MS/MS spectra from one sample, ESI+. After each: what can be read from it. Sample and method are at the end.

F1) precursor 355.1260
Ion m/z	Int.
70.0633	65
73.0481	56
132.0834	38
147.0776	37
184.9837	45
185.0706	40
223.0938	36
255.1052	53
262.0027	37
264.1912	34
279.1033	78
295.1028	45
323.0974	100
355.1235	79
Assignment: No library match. No formula scored well. Losses from the precursor: CH4O to 323.0974, C2H4O2 to 295.1028.

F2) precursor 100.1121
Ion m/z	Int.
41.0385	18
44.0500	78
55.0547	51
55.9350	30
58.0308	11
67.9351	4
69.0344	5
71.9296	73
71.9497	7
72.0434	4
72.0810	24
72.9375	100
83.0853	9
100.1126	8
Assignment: Ion C6H14N+, likely [M+H]+ of C6H13N; structure open. Some main peaks are unassigned, so the spectrum may be mixed.

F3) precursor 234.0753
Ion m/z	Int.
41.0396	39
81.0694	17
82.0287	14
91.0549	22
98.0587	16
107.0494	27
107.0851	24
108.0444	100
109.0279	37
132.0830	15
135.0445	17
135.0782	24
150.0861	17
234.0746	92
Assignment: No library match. Ranked ion formulas (unconfirmed): C12H12NO4+ (score 0.74, explains 75%). The first would be C12H11NO4 as [M+H]+. Assuming C12H12NO4+: peaks explained: 135.0445 C8H7O2+, 109.0279 C6H5O2+, 108.0444 C6H6NO+, 107.0494 C7H7O+, 98.0587 C5H8NO+, 91.0549 C7H7+, 82.0287 C4H4NO+, 81.0694 C6H9+, 41.0396 C3H5+.

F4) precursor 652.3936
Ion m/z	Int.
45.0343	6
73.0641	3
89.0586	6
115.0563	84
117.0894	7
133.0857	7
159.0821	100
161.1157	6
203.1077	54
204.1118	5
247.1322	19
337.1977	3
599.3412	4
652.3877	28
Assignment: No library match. No formula scored well. Fragments with one fitting formula: 89.0586 C4H9O2+, 45.0343 C2H5O+.

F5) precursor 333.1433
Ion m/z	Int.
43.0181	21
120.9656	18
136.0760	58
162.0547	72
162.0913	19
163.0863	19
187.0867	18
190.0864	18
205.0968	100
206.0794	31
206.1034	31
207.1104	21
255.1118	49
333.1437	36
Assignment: Tentative composition C17H21N2O5+.
Fragment ions: 43.0181 C2H3O+ | 136.0760 C8H10NO+ (C9H11NO4 lost) | 162.0547 C9H8NO2+ (C8H13NO3 lost) | 162.0913 C10H12NO+ (C7H9NO4 lost) | 163.0863 C9H11N2O+ (C8H10O4 lost) | 187.0867 C11H11N2O+ (C6H10O4 lost) | 190.0864 C11H12NO2+ (C6H9NO3 lost) | 205.0968 C11H13N2O2+ (C6H8O3 lost) | 206.0794 C11H12NO3+ (C6H9NO2 lost) | 206.1034 C8H16NO5+ (C9H5N lost) | 255.1118 C15H15N2O2+ (C2H6O3 lost) | 333.1437 C17H21N2O5+ precursor

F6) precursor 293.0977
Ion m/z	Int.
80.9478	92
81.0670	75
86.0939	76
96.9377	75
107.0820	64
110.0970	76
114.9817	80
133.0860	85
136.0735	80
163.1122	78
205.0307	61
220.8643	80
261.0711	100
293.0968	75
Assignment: Tentative composition C10H17N2O8+.

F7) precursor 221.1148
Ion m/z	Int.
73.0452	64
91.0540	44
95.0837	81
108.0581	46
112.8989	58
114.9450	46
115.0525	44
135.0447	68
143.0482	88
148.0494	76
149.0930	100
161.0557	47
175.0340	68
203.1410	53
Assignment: Tentative composition C11H18NaO3+.

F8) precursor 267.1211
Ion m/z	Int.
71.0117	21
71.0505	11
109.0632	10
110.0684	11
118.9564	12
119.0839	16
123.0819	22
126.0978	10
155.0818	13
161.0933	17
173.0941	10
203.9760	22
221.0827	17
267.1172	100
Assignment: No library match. No formula scored well. Fragments with one fitting formula: 71.0117 C3H3O2+.

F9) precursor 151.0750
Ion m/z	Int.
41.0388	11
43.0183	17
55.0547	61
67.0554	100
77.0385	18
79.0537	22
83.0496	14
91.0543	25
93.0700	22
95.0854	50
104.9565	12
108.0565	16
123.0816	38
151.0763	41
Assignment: The ion is C9H11O2+.
Fragment ions: 41.0388 C3H5+ (C6H6O2 lost) | 43.0183 C2H3O+ (C7H8O lost) | 55.0547 C4H7+ (C5H4O2 lost) | 77.0385 C6H5+ (C3H6O2 lost) | 79.0537 C6H7+ (C3H4O2 lost) | 83.0496 C5H7O+ (C4H4O lost) | 91.0543 C7H7+ (C2H4O2 lost) | 93.0700 C7H9+ (C2H2O2 lost) | 95.0854 C7H11+ (C2O2 lost) | 108.0565 C7H8O+• | 151.0763 C9H11O2+ precursor
Chance of each structure for C9H10O2 [M+H]+: 0.09 CC1=CC(=O)C(C)=C(C)C1=O | 0.03 CC=Cc1ccc(C)c(=O)o1 (in silico) | 0.88 other

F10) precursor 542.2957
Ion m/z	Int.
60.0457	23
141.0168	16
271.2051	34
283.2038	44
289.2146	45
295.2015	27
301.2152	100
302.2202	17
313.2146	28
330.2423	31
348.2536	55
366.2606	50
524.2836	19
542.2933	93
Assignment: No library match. No formula scored well. Losses from the precursor: H2O to 524.2836, C6H8O6 to 366.2606.

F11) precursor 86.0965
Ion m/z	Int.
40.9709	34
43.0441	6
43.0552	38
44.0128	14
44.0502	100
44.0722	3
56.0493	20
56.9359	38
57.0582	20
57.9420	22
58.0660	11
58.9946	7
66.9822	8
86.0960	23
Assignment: Tentative composition C5H12N+.
Fragment ions: 43.0552 C3H7+ (C2H5N lost) | 44.0502 C2H6N+ (C3H6 lost) | 56.0493 C3H6N+ (C2H6 lost) | 58.0660 C3H8N+ (C2H4 lost) | 86.0960 C5H12N+ precursor

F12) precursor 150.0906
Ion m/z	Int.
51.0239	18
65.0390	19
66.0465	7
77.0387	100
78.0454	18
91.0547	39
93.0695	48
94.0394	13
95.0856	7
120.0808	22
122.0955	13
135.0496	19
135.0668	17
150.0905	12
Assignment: Ion C9H12NO+, likely [M+H]+ of C9H11NO; structure open.
Fragment ions: 51.0239 C4H3+ (C5H9NO lost) | 65.0390 C5H5+ (C4H7NO lost) | 77.0387 C6H5+ (C3H7NO lost) | 78.0454 C6H6+• | 91.0547 C7H7+ (C2H5NO lost) | 93.0695 C7H9+ (C2H3NO lost) | 95.0856 C7H11+ (C2HNO lost) | 120.0808 C8H10N+ (CH2O lost) | 122.0955 C8H12N+ (CO lost) | 135.0668 C8H9NO+• | 150.0905 C9H12NO+ precursor
Chance of each structure for C9H11NO [M+H]+: 0.13 4-(Dimethylamino)benzaldehyde, CN(C)c1ccc(C=O)cc1 | 0.06 3,4,5-trimethylpyridine-2-carbaldehyde, Cc1cnc(C=O)c(C)c1C | 0.05 3,5,6-trimethylpyridine-2-carbaldehyde, Cc1cc(C)c(C=O)nc1C | 0.03 4,5,6-trimethylpyridine-2-carbaldehyde, Cc1cc(C=O)nc(C)c1C | 0.73 other

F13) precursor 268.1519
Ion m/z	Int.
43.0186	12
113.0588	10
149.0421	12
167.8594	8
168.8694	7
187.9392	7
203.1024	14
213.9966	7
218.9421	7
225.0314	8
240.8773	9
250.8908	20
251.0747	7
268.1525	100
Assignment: The ion is C12H23NNaO4+. Another ion of the same compound would help confirm this.

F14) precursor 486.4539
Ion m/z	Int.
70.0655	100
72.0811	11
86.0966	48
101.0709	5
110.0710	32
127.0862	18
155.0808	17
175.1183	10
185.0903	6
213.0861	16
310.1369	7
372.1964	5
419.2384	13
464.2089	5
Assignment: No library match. No formula scored well. Fragments with one fitting formula: 86.0966 C5H12N+, 72.0811 C4H10N+, 70.0655 C4H8N+.

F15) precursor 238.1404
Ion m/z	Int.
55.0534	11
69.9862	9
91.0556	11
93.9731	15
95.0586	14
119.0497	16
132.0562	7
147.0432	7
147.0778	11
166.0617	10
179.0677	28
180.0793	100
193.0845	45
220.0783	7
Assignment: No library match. No formula scored well. Losses from the precursor: C3H9N to 179.0677, C3H9NO2 to 147.0778. Fragments with one fitting formula: 55.0534 C4H7+.

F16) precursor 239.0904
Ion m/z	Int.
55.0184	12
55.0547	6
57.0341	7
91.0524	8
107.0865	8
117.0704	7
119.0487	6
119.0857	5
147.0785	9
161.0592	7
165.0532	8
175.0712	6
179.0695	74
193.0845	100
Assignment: Ion C12H15O5+, likely [M+H]+ of C12H14O5; structure open.
Fragment ions: 55.0184 C3H3O+ (C9H12O4 lost) | 55.0547 C4H7+ (C8H8O5 lost) | 57.0341 C3H5O+ (C9H10O4 lost) | 107.0865 C8H11+ (C4H4O5 lost) | 117.0704 C9H9+ (C3H6O5 lost) | 119.0487 C8H7O+ (C4H8O4 lost) | 119.0857 C9H11+ (C3H4O5 lost) | 161.0592 C10H9O2+ (C2H6O3 lost) | 165.0532 C9H9O3+ (C3H6O2 lost) | 179.0695 C10H11O3+ (C2H4O2 lost) | 193.0845 C11H13O3+ (CH2O2 lost)
Chance of each structure for C12H14O5 [M+H]+: 0.40 3-carboxy-4-methyl-5-propylene-2-furanpropanoic acid, CC=Cc1oc(CCC(=O)O)c(C(=O)O)c1C | 0.05 3,4-dimethyl-5-carboxyethyl-2-furanacrylic acid, Cc1c(C=CC(=O)O)oc(CCC(=O)O)c1C | 0.55 other

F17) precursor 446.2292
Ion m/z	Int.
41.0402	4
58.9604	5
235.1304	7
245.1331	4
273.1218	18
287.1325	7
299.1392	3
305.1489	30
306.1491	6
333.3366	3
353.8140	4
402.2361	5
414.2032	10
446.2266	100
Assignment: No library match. No formula scored well. Losses from the precursor: CH4O to 414.2032.

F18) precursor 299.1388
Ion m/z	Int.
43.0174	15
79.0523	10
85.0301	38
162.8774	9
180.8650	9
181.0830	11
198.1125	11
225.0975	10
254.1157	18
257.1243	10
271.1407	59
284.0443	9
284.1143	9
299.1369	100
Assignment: Tentative composition C17H19N2O3+.

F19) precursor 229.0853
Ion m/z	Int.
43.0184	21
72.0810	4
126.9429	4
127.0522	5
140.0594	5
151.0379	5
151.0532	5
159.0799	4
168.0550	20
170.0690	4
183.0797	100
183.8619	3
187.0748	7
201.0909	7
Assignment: Ion C14H13O3+, likely [M+H]+ of C14H12O3; structure open. Likely class: Naphthalenes.
Fragment ions: 43.0184 C2H3O+ (C12H10O2 lost) | 151.0379 C8H7O3+ (C6H6 lost) | 151.0532 C12H7+ (C2H6O3 lost) | 183.0797 C13H11O+ (CH2O2 lost) | 187.0748 C12H11O2+ (C2H2O lost) | 201.0909 C13H13O2+ (CO lost)
Chance of each structure for C14H12O3 [M+H]+: 0.21 2-(6-methoxynaphthalen-2-yl)prop-2-enoic acid, C=C(C(=O)O)c1ccc2cc(OC)ccc2c1 | 0.79 other

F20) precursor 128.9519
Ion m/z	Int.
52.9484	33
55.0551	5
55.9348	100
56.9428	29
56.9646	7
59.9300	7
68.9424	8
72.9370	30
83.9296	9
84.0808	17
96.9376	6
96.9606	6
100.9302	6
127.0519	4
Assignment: Reads as inorganic or metal-containing ion.

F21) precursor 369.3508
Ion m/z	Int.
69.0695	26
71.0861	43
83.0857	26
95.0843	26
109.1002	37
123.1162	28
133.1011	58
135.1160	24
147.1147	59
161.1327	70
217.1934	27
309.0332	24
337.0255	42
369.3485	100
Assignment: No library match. No formula scored well. Fragments with one fitting formula: 161.1327 C12H17+, 133.1011 C10H13+, 123.1162 C9H15+, 83.0857 C6H11+, 71.0861 C5H11+, 69.0695 C5H9+.

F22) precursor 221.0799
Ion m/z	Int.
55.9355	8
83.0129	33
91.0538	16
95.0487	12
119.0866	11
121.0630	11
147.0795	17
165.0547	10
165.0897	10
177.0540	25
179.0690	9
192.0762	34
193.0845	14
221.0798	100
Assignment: Tentative composition C12H13O4+.
Fragment ions: 83.0129 C4H3O2+ (C8H10O2 lost) | 91.0538 C7H7+ (C5H6O4 lost) | 95.0487 C6H7O+ (C6H6O3 lost) | 147.0795 C10H11O+ (C2H2O3 lost) | 165.0547 C9H9O3+ (C3H4O lost) | 165.0897 C10H13O2+ (C2O2 lost) | 177.0540 C10H9O3+ (C2H4O lost) | 179.0690 C10H11O3+ (C2H2O lost) | 192.0762 C11H12O3+• | 193.0845 C11H13O3+ (CO lost) | 221.0798 C12H13O4+ precursor

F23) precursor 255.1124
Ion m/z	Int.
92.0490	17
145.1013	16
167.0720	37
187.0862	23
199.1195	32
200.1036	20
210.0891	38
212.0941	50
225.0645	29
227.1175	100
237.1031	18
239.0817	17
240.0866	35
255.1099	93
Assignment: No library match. No formula scored well. Losses from the precursor: CO to 227.1175. Fragments with one fitting formula: 145.1013 C11H13+, 92.0490 C6H6N+.

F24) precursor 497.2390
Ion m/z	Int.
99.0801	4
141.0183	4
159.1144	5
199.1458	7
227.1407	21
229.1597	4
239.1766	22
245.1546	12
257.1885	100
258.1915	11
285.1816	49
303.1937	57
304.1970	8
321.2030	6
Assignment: Ion C25H37O10+, likely [M+H]+ of C25H36O10; structure open.
Fragment ions: 99.0801 C6H11O+ | 141.0183 C6H5O4+ | 227.1407 C16H19O+ | 229.1597 C16H21O+ | 245.1546 C16H21O2+ | 257.1885 C18H25O+ | 303.1937 C19H27O3+ (C6H10O7 lost) | 321.2030 C19H29O4+ (C6H8O6 lost)

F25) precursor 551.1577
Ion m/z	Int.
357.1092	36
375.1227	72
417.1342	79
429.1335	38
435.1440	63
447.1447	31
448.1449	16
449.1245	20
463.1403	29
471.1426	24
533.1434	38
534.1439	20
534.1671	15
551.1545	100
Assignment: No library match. Ranked ion formulas (unconfirmed): C28H28N2O8P+ (score 0.31, explains 92%). Losses from the precursor: H2O to 533.1434, C6H8O6 to 375.1227.

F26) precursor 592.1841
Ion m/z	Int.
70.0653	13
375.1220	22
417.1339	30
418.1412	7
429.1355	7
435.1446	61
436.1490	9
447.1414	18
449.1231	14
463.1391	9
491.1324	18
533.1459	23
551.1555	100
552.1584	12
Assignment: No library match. Ranked ion formulas (unconfirmed): C31H30NO11+ (score 0.09, explains 100%). Fragments with one fitting formula: 70.0653 C4H8N+.

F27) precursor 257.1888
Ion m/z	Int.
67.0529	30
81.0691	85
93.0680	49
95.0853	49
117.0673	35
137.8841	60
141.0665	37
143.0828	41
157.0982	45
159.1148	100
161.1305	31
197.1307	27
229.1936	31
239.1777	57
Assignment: Tentative composition C18H25O+. Some main peaks are unassigned, so the spectrum may be mixed.

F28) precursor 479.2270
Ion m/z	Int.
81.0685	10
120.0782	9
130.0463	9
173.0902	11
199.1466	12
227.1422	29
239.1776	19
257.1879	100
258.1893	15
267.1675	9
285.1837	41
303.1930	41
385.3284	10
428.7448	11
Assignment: Tentative composition C25H35O9+.
Fragment ions: 81.0685 C6H9+ | 199.1466 C15H19+ | 227.1422 C16H19O+ | 239.1776 C18H23+ | 257.1879 C18H25O+ | 285.1837 C19H25O2+ (C6H10O7 lost) | 303.1930 C19H27O3+ (C6H8O6 lost)

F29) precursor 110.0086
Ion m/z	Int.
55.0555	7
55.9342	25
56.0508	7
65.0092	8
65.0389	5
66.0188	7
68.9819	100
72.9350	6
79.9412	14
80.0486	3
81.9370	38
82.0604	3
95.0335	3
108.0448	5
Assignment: Reads as inorganic or metal-containing ion.

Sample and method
Species: Homo sapiens
Instrument: 6545 Q-TOF LC/MS
Study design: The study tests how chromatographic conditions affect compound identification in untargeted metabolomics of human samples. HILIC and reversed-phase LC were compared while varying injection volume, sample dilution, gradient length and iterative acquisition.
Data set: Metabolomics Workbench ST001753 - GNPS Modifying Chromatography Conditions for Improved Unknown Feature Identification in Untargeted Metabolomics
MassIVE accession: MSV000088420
